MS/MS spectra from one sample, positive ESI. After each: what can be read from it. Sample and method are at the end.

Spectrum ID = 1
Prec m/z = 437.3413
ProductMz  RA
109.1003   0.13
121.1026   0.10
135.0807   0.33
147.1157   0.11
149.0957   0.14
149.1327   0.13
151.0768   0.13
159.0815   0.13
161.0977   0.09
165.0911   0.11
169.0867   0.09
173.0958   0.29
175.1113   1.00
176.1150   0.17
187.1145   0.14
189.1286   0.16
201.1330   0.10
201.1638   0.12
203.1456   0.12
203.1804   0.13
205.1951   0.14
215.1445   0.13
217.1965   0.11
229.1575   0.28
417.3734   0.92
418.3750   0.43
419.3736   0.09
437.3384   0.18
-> Ion formula probably C30H45O2+. Observed at 8.6 min.
Peak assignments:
- m/z 109.1003 C8H13+
- m/z 135.0807 C9H11O+
- m/z 149.0957 C10H13O+
- m/z 149.1327 C11H17+
- m/z 165.0911 C10H13O2+
- m/z 173.0958 C12H13O+
- m/z 175.1113 C12H15O+
- m/z 201.1638 C15H21+
- m/z 205.1951 C15H25+
- m/z 229.1575 C16H21O+
- m/z 437.3384 C30H45O2+ precursor

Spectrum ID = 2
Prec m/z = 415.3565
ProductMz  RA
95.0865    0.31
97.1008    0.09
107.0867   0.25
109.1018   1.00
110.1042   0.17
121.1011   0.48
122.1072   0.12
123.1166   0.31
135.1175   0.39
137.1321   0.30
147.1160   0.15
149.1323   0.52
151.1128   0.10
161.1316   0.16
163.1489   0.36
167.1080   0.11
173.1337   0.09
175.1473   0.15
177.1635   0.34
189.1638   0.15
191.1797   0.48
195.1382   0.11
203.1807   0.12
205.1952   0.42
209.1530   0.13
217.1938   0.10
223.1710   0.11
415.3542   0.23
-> Likely formula C28H46O2 ([M+H]+, ion C28H47O2+). Observed at 8.6 min.
Peak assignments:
- m/z 97.1008 C7H13+
- m/z 109.1018 C8H13+
- m/z 123.1166 C9H15+
- m/z 137.1321 C10H17+
- m/z 149.1323 C11H17+
- m/z 161.1316 C12H17+
- m/z 163.1489 C12H19+
- m/z 175.1473 C13H19+
- m/z 177.1635 C13H21+
- m/z 189.1638 C14H21+
- m/z 191.1797 C14H23+
- m/z 195.1382 C12H19O2+
- m/z 205.1952 C15H25+
- m/z 209.1530 C13H21O2+
- m/z 217.1938 C16H25+
- m/z 415.3542 C28H47O2+ precursor

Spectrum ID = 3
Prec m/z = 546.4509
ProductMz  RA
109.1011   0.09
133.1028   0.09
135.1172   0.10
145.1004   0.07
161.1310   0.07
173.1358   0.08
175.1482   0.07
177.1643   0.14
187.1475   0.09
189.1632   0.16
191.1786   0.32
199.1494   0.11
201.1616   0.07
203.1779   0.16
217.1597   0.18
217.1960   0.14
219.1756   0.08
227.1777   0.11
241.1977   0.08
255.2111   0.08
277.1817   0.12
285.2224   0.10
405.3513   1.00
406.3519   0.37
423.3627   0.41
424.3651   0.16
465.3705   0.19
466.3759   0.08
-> Likely formula C34H56O4 ([M+NH4]+, ion C34H60NO4+). Some main peaks are unassigned, so the spectrum may be mixed. Observed at 8.7 min.

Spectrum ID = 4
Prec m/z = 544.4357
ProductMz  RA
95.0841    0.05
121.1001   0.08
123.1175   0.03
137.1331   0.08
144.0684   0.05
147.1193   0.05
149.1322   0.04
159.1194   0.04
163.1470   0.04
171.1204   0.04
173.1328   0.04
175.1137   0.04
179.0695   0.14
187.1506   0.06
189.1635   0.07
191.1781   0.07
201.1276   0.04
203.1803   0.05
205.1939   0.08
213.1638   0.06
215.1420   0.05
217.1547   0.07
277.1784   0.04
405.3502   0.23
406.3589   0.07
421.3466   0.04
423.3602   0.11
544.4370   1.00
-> Ion formula probably C34H58NO4+. Likely class: Prenol lipids. Observed at 8.7 min.
Peak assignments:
- m/z 123.1175 C9H15+
- m/z 137.1331 C10H17+
- m/z 149.1322 C11H17+
- m/z 163.1470 C12H19+
- m/z 173.1328 C13H17+
- m/z 179.0695 C10H11O3+
- m/z 189.1635 C14H21+
- m/z 201.1276 C14H17O+
- m/z 203.1803 C15H23+
- m/z 205.1939 C15H25+
- m/z 213.1638 C16H21+
- m/z 215.1420 C15H19O+
- m/z 277.1784 C17H25O3+
- m/z 406.3589 C30H46+•
- m/z 423.3602 C30H47O+
- m/z 544.4370 C34H58NO4+ precursor
Candidates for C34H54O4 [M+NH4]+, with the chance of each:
- Betulin diacetate, C=C(C)C1CCC2(COC(C)=O)CCC3(C)C(CCC4C5(C)CCC(OC(C)=O)C(C)(C)C5CCC43C)C12, p=30%
- C=C(COC(C)=O)C1CCC2(C)CCC3(C)C(CCC4C5(C)CCC(OC(C)=O)C(C)(C)C5CCC43C)C12, p=8%
- CC(=O)OC1=C2C3C(C)C(C)CCC3(C)CCC2(C)C2(C)CCC3C(C)(C)C(OC(C)=O)CCC3(C)C2C1, p=4%
- not listed, p=58%

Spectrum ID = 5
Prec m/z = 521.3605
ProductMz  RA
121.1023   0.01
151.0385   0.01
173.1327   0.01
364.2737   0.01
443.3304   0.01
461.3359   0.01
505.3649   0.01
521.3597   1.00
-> Composition C32H50NaO4+; not identified further. A better scan would help confirm this. Observed at 8.7 min.
Peak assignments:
- m/z 151.0385 C8H7O3+
- m/z 173.1327 C13H17+
- m/z 364.2737 C24H37NaO+•
- m/z 443.3304 C32H43O+
- m/z 521.3597 C32H50NaO4+ precursor
Candidates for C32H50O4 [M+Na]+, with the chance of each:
- CC(=O)OC1CCC2(C)C(CCC3(C)C2CC=C2C4CC(C)(C)CCC4(C)CCC23C)C1(C)C(=O)O, p=29%
- not listed, p=71%

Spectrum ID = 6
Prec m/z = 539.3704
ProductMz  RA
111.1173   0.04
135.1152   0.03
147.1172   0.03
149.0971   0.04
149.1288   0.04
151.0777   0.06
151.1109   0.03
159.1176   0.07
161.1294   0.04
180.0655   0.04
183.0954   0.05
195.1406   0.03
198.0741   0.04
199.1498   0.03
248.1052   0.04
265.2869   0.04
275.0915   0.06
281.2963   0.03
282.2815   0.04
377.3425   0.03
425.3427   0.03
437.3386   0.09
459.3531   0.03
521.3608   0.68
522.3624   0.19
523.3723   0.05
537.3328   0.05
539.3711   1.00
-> Ion formula probably C32H52NaO5+. Observed at 8.7 min.
Peak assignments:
- m/z 111.1173 C8H15+
- m/z 151.1109 C10H15O+
- m/z 159.1176 C12H15+
- m/z 377.3425 C25H45O2+
- m/z 425.3427 C29H45O2+
- m/z 437.3386 C28H46NaO2+
- m/z 521.3608 C32H50NaO4+
- m/z 539.3711 C32H52NaO5+ precursor

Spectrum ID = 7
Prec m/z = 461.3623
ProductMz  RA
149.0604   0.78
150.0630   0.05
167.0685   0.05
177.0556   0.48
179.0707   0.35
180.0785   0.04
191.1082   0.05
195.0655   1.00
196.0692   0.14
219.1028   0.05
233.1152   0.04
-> Tentatively Cc1c(C)c2c(c(C(=O)O)c1O)CCC(C)(CCCC(C)CCCC(C)CCCC(C)C)O2 or a related isomer (C29H48O4, [M+H]+). Likely class: Prenol lipids. Observed at 8.7 min.
Peak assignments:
- m/z 149.0604 C9H9O2+
- m/z 179.0707 C10H11O3+
- m/z 195.0655 C10H11O4+
Candidates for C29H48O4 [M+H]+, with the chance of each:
- Cc1c(C)c2c(c(C(=O)O)c1O)CCC(C)(CCCC(C)CCCC(C)CCCC(C)C)O2, p=23%
- Cc1c(O)c(C)c(C(=O)O)c2c1CCC(C)(CCCC(C)CCCC(C)CCCC(C)C)O2, p=7%
- CCCCCCCCCCCCCCCCC1(C)CCc2c(c(C)c(C)c(O)c2C(=O)O)O1, p=6%
- Cc1c(O)c(C(=O)O)c(C)c2c1CCC(C)(CCCC(C)CCCC(C)CCCC(C)C)O2 (in silico), p=4%
- not listed, p=60%

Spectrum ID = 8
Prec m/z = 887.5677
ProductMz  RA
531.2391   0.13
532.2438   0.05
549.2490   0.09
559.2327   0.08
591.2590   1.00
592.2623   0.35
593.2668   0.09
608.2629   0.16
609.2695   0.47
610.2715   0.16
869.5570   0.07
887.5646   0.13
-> Ion formula probably C55H75N4O6+. Another ion of the same compound would help confirm this. Observed at 8.8 min.
Peak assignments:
- m/z 531.2391 C33H31N4O3+
- m/z 549.2490 C33H33N4O4+
- m/z 559.2327 C34H31N4O4+
- m/z 591.2590 C35H35N4O5+
- m/z 608.2629 C35H36N4O6+•
- m/z 609.2695 C35H37N4O6+
- m/z 869.5570 C55H73N4O5+
- m/z 887.5646 C55H75N4O6+ precursor

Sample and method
Source: Atta texana
MS platform: maXis
Study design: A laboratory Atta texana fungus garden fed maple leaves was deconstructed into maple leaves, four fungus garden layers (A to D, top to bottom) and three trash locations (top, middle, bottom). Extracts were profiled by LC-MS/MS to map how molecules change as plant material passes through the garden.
Material: fungus garden
Method: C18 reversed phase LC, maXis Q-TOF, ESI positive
Extract: dichloromethane-methanol (2:1)
Setting: fungus garden layer D
Title: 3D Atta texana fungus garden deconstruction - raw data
Keywords: Atta texana, Fungus-growing Atta texana
